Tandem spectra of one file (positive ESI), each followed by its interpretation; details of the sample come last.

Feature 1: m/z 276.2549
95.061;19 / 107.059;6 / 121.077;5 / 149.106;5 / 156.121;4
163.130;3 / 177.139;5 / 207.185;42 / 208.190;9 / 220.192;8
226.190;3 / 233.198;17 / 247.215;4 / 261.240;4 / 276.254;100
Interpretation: Mass differences fit C4H8 to 220.192. Formula: undetermined. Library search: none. Observed at 8.2 min.

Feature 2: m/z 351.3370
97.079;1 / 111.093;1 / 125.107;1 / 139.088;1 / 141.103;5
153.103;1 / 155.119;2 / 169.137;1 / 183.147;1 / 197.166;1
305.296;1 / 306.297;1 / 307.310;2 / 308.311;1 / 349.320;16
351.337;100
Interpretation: Ion formula probably C22H43N2O+. Observed at 8.1 min.

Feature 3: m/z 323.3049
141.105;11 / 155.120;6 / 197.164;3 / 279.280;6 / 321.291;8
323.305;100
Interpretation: The ion is C20H39N2O+. Observed at 7.5 min.

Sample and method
Study organism: Homo sapiens
Acquired on: maXis
Sample: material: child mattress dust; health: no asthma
Study: Mattress Dust
Keywords: asthma
